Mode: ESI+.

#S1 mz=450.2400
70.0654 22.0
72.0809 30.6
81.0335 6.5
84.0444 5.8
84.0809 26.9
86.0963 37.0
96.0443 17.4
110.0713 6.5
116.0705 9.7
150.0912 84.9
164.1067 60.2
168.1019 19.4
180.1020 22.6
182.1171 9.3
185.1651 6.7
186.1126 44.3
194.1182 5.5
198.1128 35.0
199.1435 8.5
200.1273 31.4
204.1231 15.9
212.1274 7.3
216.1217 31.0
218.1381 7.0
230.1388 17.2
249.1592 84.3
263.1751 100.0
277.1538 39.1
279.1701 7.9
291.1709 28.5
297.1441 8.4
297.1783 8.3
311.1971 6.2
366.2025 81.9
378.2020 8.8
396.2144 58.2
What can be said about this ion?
Small ions: 150.0912 C9H12NO+, 116.0705 C5H10NO2+, 110.0713 C5H8N3+, 96.0443 C5H6NO+, 86.0963 C5H12N+, 84.0809 C5H10N+, 84.0444 C4H6NO+, 81.0335 C5H5O+, 72.0809 C4H10N+, 70.0654 C4H8N+. Retention time: 0.5 min.

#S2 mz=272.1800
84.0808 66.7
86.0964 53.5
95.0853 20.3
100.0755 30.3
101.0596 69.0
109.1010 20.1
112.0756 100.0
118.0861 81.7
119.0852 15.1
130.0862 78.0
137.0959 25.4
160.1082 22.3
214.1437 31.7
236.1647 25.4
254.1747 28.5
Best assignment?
Small ions: 137.0959 C9H13O+, 112.0756 C6H10NO+, 109.1010 C8H13+, 100.0755 C5H10NO+, 95.0853 C7H11+, 86.0964 C5H12N+, 84.0808 C5H10N+. Retention time: 2.2 min.

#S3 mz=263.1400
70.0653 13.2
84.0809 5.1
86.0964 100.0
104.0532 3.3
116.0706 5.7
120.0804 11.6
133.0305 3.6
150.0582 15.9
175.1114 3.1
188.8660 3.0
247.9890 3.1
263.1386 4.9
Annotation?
C11H23N2O3S+; most likely C11H22N2O3S as [M+H]+. No structure assigned. Class: Carboxylic acids and derivatives. (p = 0.93). Retention time: 2.6 min.
Possible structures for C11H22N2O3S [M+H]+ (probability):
- Leu-met, CSCCC(NC(=O)C(N)CC(C)C)C(=O)O 0.17
- H-Ile-Met-OH, CCC(C)C(N)C(=O)NC(CCSC)C(=O)O 0.07
- something else 0.76
Peaks:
- m/z 150.0582 C5H12NO2S+
- m/z 120.0804 C8H10N+
- m/z 116.0706 C5H10NO2+
- m/z 86.0964 C5H12N+
- m/z 84.0809 C5H10N+
- m/z 70.0653 C4H8N+

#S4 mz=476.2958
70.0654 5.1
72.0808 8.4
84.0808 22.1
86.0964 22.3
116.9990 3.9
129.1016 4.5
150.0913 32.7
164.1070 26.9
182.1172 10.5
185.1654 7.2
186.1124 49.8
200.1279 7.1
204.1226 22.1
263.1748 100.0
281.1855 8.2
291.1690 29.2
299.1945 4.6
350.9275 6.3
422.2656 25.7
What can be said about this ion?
Neutral losses: 3 H2O to 422.2656. Small ions: 164.1070 C10H14NO+, 150.0913 C9H12NO+, 86.0964 C5H12N+, 84.0808 C5H10N+, 72.0808 C4H10N+, 70.0654 C4H8N+. Retention time: 2.8 min.

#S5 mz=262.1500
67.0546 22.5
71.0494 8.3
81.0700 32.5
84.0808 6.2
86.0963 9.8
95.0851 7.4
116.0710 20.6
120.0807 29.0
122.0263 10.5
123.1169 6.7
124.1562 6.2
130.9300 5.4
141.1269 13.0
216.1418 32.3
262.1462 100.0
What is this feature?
Unassigned. Retention time: 3.2 min.

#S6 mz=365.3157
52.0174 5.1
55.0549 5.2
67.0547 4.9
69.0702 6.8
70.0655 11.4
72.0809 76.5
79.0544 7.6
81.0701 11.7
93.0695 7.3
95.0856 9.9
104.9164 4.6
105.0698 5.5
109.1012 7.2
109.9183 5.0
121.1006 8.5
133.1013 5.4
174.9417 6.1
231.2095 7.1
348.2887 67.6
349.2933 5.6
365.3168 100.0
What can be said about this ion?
A weak lead: FA 18:3;O amide of putrescine, C22H40N2O2, [M+H]+. (p = 0.83). Retention time: 4.6 min.
Peaks:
- m/z 365.3168 precursor
- m/z 348.2887 C22H38NO2+ (NH3 lost)
- m/z 231.2095 C17H27+
- m/z 133.1013 C10H13+
- m/z 121.1006 C9H13+
- m/z 109.1012 C8H13+
- m/z 105.0698 C8H9+
- m/z 95.0856 C7H11+
- m/z 93.0695 C7H9+
- m/z 81.0701 C6H9+
- m/z 79.0544 C6H7+
- m/z 72.0809 C4H10N+
- m/z 70.0655 C4H8N+
- m/z 69.0702 C5H9+
- m/z 67.0547 C5H7+
- m/z 55.0549 C4H7+
- m/z 52.0174 C3H2N+

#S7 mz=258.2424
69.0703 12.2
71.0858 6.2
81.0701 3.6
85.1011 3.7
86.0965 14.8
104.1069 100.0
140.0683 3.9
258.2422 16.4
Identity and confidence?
Tentatively N-[(2S)-1-hydroxy-3-methylbutan-2-yl]decanamide, CCCCCCCCCC(=O)NC(CO)C(C)C (C15H31NO2, [M+H]+). Class: Fatty Acyls. (p = 0.67). Retention time: 5.6 min.
Possible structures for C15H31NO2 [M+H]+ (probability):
- N-[(2S)-1-hydroxy-3-methylbutan-2-yl]decanamide, CCCCCCCCCC(=O)NC(CO)C(C)C 0.67
- N-(5-hydroxypentyl)decanamide, CCCCCCCCCC(=O)NCCCCCO 0.12
- something else 0.21
Peaks:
- m/z 258.2422 precursor
- m/z 104.1069 C5H14NO+
- m/z 86.0965 C5H12N+
- m/z 71.0858 C5H11+
- m/z 69.0703 C5H9+

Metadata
Species: Mus musculus
Mass spectrometer: Q Exactive
Study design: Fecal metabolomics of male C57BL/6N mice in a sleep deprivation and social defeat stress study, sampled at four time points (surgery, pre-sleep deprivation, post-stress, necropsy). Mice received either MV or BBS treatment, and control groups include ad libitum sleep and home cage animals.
Extract: methanol-water (1:1)
Material: stool
Latitude and longitude as deposited: 42.06 N, 87.67 W
Treatment: MV
Strain: C57BL/6N
Time: post stress
Method: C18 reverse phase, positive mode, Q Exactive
Sleep: sleep deprivation
Study: ONR Primary - Stool
Keywords: sleep, GNPS, ONR, Stool, Metabolomics
Accession: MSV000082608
